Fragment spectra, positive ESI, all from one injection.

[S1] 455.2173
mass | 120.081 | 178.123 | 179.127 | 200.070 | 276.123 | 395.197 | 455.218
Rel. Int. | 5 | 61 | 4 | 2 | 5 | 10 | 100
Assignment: Ion formula probably C25H31N2O6+. (p = 0.80). RT = 4.2 min.
Peaks: 455.218 C25H31N2O6+ (precursor); 395.197 C23H27N2O4+; 276.123 C15H18NO4+; 178.123 C11H16NO+; 120.081 C8H10N+

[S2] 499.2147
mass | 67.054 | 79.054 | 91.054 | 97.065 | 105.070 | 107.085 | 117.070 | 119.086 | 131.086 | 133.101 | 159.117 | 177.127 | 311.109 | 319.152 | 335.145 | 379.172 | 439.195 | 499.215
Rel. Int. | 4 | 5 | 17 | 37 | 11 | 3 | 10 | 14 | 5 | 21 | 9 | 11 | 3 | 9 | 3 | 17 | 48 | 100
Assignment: Mass differences fit C2H4O2 to 439.195, C6H12O6 to 319.152. Low-mass fragments fit 159.117 C12H15+, 133.101 C10H13+, 131.086 C10H11+, 119.086 C9H11+, 117.070 C9H9+, 107.085 C8H11+, 105.070 C8H9+, 91.054 C7H7+, 79.054 C6H7+, 67.054 C5H7+. Candidate ion formulas, none certain: C22H36NaO11+ (score 0.16, explains 100%). RT = 4.2 min

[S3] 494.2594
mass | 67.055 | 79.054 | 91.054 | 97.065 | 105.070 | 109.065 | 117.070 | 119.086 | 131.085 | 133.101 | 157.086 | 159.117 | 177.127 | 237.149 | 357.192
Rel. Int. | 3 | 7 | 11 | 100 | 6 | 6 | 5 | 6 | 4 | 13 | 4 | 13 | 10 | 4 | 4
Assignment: Low-mass fragments fit 159.117 C12H15+, 133.101 C10H13+, 119.086 C9H11+, 117.070 C9H9+, 105.070 C8H9+, 91.054 C7H7+, 79.054 C6H7+. Candidate ion formulas, none certain: C22H40NO11+ (score 0.47, explains 100%). RT = 4.2 min

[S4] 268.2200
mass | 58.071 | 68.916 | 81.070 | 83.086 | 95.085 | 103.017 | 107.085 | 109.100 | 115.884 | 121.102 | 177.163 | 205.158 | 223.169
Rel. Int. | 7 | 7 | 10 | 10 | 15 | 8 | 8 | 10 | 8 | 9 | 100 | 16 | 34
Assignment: Not annotated. RT = 4.2 min

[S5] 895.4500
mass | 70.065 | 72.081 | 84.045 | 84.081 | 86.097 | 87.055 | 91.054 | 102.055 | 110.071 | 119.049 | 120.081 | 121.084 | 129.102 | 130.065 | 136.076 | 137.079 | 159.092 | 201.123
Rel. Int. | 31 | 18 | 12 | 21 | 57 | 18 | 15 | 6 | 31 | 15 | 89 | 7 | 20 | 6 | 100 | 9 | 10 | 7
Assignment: Low-mass fragments fit 159.092 C10H11N2+, 130.065 C9H8N+, 120.081 C8H10N+, 102.055 C4H8NO2+, 91.054 C7H7+, 87.055 C3H7N2O+, 86.097 C5H12N+, 84.081 C5H10N+, 84.045 C4H6NO+, 72.081 C4H10N+, 70.065 C4H8N+. RT = 4.3 min

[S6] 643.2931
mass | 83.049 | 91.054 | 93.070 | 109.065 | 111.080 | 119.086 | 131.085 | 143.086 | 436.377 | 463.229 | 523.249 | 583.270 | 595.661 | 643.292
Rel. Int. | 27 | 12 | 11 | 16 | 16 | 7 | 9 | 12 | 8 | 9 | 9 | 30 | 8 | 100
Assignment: Mass differences fit C2H4O2 to 583.270, C6H12O6 to 463.229. Low-mass fragments fit 143.086 C11H11+, 131.085 C10H11+, 119.086 C9H11+, 109.065 C7H9O+, 93.070 C7H9+, 91.054 C7H7+. RT = 4.3 min

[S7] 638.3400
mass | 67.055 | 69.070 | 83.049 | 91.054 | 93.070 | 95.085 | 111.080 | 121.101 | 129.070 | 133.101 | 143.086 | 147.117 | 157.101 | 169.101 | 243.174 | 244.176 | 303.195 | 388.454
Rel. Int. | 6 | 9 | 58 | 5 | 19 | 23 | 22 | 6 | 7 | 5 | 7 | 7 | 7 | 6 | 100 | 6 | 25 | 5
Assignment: Low-mass fragments fit 169.101 C13H13+, 157.101 C12H13+, 147.117 C11H15+, 143.086 C11H11+, 133.101 C10H13+, 129.070 C10H9+, 121.101 C9H13+, 95.085 C7H11+, 93.070 C7H9+, 91.054 C7H7+, 69.070 C5H9+, 67.055 C5H7+. Candidate ion formulas, none certain: C29H52NO14+ (score 0.10, explains 90%). RT = 4.3 min

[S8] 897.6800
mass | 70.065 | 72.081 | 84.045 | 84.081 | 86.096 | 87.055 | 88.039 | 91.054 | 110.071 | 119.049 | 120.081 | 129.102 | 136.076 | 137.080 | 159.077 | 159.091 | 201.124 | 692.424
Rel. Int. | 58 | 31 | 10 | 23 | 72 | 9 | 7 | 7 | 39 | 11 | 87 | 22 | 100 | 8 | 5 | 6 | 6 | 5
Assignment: Low-mass fragments fit 159.091 C10H11N2+, 120.081 C8H10N+, 91.054 C7H7+, 88.039 C3H6NO2+, 87.055 C3H7N2O+, 86.096 C5H12N+, 84.081 C5H10N+, 84.045 C4H6NO+, 72.081 C4H10N+, 70.065 C4H8N+. RT = 4.4 min

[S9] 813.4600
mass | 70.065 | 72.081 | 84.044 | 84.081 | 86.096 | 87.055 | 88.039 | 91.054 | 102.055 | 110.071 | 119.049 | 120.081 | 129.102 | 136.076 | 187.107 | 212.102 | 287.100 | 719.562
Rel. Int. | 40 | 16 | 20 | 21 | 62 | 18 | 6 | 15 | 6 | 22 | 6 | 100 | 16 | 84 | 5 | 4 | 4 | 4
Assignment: Low-mass fragments fit 120.081 C8H10N+, 102.055 C4H8NO2+, 91.054 C7H7+, 88.039 C3H6NO2+, 87.055 C3H7N2O+, 86.096 C5H12N+, 84.081 C5H10N+, 84.044 C4H6NO+, 72.081 C4H10N+, 70.065 C4H8N+. RT = 4.4 min

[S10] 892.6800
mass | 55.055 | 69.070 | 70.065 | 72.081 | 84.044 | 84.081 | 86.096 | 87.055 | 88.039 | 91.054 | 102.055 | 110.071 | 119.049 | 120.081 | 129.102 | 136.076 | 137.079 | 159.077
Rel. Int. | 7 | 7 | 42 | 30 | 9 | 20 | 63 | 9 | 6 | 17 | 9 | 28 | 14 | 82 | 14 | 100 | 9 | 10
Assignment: Low-mass fragments fit 120.081 C8H10N+, 102.055 C4H8NO2+, 91.054 C7H7+, 88.039 C3H6NO2+, 87.055 C3H7N2O+, 86.096 C5H12N+, 84.081 C5H10N+, 84.044 C4H6NO+, 72.081 C4H10N+, 70.065 C4H8N+, 69.070 C5H9+, 55.055 C4H7+. RT = 4.4 min

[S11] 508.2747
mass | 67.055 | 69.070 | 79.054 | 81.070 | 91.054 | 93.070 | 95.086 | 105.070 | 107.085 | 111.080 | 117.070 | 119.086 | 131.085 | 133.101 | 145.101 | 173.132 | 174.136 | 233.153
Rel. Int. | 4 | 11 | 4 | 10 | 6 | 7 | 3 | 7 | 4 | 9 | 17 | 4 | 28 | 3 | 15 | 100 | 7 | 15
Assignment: Low-mass fragments fit 173.132 C13H17+, 145.101 C11H13+, 131.085 C10H11+, 117.070 C9H9+, 105.070 C8H9+, 93.070 C7H9+, 91.054 C7H7+, 81.070 C6H9+, 69.070 C5H9+. Candidate ion formulas, none certain: C23H42NO11+ (score 0.48, explains 96%). RT = 4.5 min

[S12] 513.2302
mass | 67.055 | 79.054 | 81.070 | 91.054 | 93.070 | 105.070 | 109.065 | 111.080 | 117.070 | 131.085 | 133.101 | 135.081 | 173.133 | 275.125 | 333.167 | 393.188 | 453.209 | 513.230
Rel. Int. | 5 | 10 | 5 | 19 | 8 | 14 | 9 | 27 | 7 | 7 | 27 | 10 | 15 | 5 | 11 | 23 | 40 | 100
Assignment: Ion formula probably C23H38NaO11+. (p = 0.59). RT = 4.5 min.
Peaks: 513.230 C23H38NaO11+ (precursor); 453.209 C21H34NaO9+; 393.188 C19H30NaO7+; 333.167 C17H26NaO5+; 275.125 C14H20NaO4+; 173.133 C13H17+; 135.081 C9H11O+; 133.101 C10H13+; 131.085 C10H11+; 117.070 C9H9+; 111.080 C7H11O+; 109.065 C7H9O+; 105.070 C8H9+; 93.070 C7H9+; 91.054 C7H7+; 81.070 C6H9+; 79.054 C6H7+; 67.055 C5H7+

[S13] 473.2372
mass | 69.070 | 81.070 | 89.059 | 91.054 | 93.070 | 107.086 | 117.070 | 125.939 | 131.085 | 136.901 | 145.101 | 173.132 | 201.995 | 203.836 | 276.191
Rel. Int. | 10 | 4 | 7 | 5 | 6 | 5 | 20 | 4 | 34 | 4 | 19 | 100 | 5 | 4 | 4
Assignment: Likely formula C23H36O10 ([M+H]+, ion C23H37O10+). (p = 0.78). RT = 4.5 min.
Peaks: 173.132 C13H17+; 145.101 C11H13+; 131.085 C10H11+; 117.070 C9H9+; 107.086 C8H11+; 93.070 C7H9+; 91.054 C7H7+; 89.059 C4H9O2+; 69.070 C5H9+
Structure candidates for C23H36O10 [M+H]+, most likely first: C=CCC(CC(CC(CC(CC(C)OC(C)=O)OC(C)=O)OC(C)=O)OC(C)=O)OC(C)=O (0.11); other (0.89)

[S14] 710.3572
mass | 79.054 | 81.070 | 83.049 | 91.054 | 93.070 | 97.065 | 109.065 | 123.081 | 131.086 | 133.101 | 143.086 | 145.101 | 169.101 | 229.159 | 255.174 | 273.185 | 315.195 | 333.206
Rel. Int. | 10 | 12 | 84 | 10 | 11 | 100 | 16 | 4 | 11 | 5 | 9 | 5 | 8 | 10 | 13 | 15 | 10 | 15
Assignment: Ion formula probably C32H56NO16+. This ion alone may not settle the call. (p = 0.56). RT = 4.5 min.
Peaks: 333.206 C20H29O4+; 315.195 C20H27O3+; 273.185 C18H25O2+; 255.174 C18H23O+; 229.159 C16H21O+; 169.101 C13H13+; 145.101 C11H13+; 143.086 C11H11+; 133.101 C10H13+; 131.086 C10H11+; 123.081 C8H11O+; 109.065 C7H9O+; 97.065 C6H9O+; 93.070 C7H9+; 91.054 C7H7+; 83.049 C5H7O+; 81.070 C6H9+; 79.054 C6H7+

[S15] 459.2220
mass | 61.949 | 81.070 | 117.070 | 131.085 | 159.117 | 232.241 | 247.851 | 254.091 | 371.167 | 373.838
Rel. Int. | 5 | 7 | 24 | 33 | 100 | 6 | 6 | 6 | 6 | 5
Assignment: Ion formula probably C22H35O10+. (p = 0.62). RT = 4.5 min.
Peaks: 159.117 C12H15+; 131.085 C10H11+; 117.070 C9H9+; 81.070 C6H9+

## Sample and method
Sample origin: Homo sapiens
Mass spectrometer: Q Exactive
This injection: extract: 80% methanol; material: saliva; time: 16:00 h
Title: SEED - Saliva Dataset
Keywords: saliva, human, SEED
MassIVE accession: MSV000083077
